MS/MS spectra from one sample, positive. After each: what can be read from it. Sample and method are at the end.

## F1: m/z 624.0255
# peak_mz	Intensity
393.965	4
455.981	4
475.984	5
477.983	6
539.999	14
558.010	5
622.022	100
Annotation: Likely inorganic or metal-containing ion. This scan alone may not settle the call. Eluted at 9.2 min.

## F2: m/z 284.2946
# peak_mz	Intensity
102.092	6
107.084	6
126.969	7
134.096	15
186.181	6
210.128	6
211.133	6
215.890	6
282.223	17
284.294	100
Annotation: Tentative composition C18H38NO+. Eluted at 9.2 min.

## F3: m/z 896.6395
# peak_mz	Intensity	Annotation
184.076	19	C12H10NO+
264.274	22
282.282	38
300.295	21
536.509	20
554.519	100
555.522	42
572.534	99
573.533	43	C35H74O3P+
608.426	11	C31H63NO8P+
Annotation: Tentative composition C50H91NO10P+. This scan alone may not settle the call. Eluted at 9.9 min.

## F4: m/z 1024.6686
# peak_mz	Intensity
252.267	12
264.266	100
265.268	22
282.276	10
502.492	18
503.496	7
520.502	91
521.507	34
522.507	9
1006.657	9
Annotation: Composition C52H98NO18+; not identified further. This scan alone may not settle the call. Some main peaks are unassigned, so the spectrum may be mixed. Eluted at 10.2 min.

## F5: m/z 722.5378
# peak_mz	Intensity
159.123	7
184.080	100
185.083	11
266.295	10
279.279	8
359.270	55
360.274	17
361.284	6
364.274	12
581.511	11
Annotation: Tentative composition C38H77NO9P+. Eluted at 11.8 min.

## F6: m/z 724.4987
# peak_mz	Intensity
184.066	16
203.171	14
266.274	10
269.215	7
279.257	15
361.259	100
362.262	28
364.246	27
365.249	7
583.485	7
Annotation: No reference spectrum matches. No formula scored well. Eluted at 12.4 min.

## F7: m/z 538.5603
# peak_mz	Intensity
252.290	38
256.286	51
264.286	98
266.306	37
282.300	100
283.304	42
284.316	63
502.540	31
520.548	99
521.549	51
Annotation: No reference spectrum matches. No formula scored well. Precursor loses H2O to 520.548, 2 H2O to 502.540. Eluted at 12.6 min.

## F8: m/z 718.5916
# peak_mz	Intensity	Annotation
95.092	11
109.109	13
121.110	8
184.087	86	C13H12O+•
239.254	12
265.272	17
308.317	13
577.561	100	C41H71N+•
578.565	44
579.567	9
Annotation: Tentative composition C44H80NO6+. This scan alone may not settle the call. Eluted at 12.8 min.

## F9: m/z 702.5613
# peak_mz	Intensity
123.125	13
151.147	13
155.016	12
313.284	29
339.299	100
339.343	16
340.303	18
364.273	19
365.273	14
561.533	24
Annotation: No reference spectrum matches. No formula scored well. Eluted at 16.2 min.

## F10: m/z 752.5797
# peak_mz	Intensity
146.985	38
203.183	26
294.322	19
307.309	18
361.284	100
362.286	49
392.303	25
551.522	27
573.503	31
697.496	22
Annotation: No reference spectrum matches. No formula scored well. Eluted at 16.2 min.

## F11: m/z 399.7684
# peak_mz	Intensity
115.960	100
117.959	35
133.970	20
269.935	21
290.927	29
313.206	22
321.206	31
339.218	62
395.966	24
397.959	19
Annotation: Likely inorganic or metal-containing ion. This scan alone may not settle the call. Eluted at 16.6 min.

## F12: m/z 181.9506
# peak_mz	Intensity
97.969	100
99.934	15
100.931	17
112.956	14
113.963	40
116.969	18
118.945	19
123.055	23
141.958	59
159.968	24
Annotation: Likely inorganic or metal-containing ion. This scan alone may not settle the call. Eluted at 16.7 min.

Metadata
Sample origin: Homo sapiens
Acquired on: maXis
Run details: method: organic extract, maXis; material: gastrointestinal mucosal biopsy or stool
Project: Human dataset
Repository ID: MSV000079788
